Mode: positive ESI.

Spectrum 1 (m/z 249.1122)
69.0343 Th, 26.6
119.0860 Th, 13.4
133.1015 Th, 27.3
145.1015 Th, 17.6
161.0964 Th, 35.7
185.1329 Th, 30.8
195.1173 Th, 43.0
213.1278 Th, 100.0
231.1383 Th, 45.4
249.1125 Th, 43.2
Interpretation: Best ion formula, uncertain: C14H17O4+. A better scan would help confirm this. RT 685 s.

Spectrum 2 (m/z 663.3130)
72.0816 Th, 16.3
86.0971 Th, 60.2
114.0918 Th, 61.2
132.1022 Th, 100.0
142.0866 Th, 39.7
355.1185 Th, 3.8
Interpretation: Low-mass fragments fit 114.0918 C6H12NO+, 86.0971 C5H12N+, 72.0816 C4H10N+. Possible markers: 86.0971 (leucine or isoleucine immonium). Tentative formulas, best first: C33H47N2O12+ (score 0.18, explains 100%). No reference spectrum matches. RT 695 s.

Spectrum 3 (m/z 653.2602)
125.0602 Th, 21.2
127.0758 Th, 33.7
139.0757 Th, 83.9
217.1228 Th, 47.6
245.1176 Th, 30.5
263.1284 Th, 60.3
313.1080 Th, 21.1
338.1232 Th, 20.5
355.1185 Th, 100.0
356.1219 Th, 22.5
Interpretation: Tentative formulas, best first: C35H41O12+ (score 0.69, explains 96%). The first would be C35H40O12 as [M+H]+. If C35H41O12+: assigned ions: 355.1185 C20H19O6+, 313.1080 C18H17O5+, 263.1284 C15H19O4+, 245.1176 C15H17O3+, 217.1228 C14H17O2+, 139.0757 C8H11O2+, 127.0758 C7H11O2+, 125.0602 C7H9O2+. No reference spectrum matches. RT 695 s.

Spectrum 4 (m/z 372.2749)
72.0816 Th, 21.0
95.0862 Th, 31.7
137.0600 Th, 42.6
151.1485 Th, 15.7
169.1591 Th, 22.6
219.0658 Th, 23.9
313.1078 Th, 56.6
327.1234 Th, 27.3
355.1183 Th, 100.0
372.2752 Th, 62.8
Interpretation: Best ion formula, uncertain: C20H38NO5+. RT 697 s.

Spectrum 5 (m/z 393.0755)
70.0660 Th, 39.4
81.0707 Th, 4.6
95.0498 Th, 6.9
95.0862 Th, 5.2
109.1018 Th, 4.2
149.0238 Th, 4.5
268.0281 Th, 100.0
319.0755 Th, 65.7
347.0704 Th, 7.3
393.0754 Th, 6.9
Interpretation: Precursor loses C2H2O3 to 319.0755. Tentative formulas, best first: C17H17N2O7S+ (score 0.83, explains 94%); C11H18N2NaO12+ (score 0.11, explains 91%). The first would be C17H16N2O7S as [M+H]+. If C17H17N2O7S+: assigned ions: 347.0704 C16H15N2O5S+, 319.0755 C15H15N2O4S+, 268.0281 C11H10NO5S+, 149.0238 C8H5O3+, 95.0862 C7H11+, 95.0498 C6H7O+, 81.0707 C6H9+, 70.0660 C4H8N+. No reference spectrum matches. RT 707 s.

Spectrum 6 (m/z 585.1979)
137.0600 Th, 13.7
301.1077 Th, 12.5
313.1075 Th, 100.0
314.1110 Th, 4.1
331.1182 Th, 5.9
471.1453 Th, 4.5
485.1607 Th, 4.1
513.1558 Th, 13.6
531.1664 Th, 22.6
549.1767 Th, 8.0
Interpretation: Best ion formula, uncertain: C30H33O12+. Confidence 0.70. RT 708 s.
Assigned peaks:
549.1767 C30H29O10+ (2 H2O lost)
531.1664 C30H27O9+ (3 H2O lost)
513.1558 C30H25O8+ (H8O4 lost)
485.1607 C29H25O7+
471.1453 C28H23O7+
331.1182 C18H19O6+
313.1075 C18H17O5+
301.1077 C17H17O5+
137.0600 C8H9O2+

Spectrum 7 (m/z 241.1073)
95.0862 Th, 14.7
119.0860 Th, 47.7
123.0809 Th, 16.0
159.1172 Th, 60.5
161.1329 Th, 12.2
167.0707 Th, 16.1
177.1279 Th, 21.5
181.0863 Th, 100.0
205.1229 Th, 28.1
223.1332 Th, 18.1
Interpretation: The ion is C12H17O5+. A better scan would help confirm this. Confidence 0.96. RT 711 s.
Assigned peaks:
181.0863 C10H13O3+ (C2H4O2 lost)
167.0707 C9H11O3+ (C3H6O2 lost)
123.0809 C8H11O+
119.0860 C9H11+
95.0862 C7H11+

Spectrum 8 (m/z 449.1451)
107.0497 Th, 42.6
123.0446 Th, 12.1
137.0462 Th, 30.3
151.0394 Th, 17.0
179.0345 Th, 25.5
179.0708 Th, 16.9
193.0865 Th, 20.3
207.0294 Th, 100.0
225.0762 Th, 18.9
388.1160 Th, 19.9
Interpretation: C22H25O10+; most likely C22H24O10 as [M+H]+. No structure assigned. Confidence 0.88. RT 716 s.
Assigned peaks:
388.1160 C20H20O8+•
225.0762 C11H13O5+
207.0294 C10H7O5+
193.0865 C11H13O3+
179.0708 C10H11O3+
179.0345 C9H7O4+
151.0394 C8H7O3+
123.0446 C7H7O2+
107.0497 C7H7O+

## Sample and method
Source: Mus musculus
MS platform: Q-Exactive
Study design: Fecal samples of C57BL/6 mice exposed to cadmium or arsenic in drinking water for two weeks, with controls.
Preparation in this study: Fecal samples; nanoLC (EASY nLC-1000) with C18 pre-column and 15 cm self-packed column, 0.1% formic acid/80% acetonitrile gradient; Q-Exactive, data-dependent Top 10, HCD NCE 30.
Time: 2 weeks exposure
Medium: drinking water
Material: feces
Method: nanoLC Q-Exactive positive DDA
Strain: C57BL/6
Data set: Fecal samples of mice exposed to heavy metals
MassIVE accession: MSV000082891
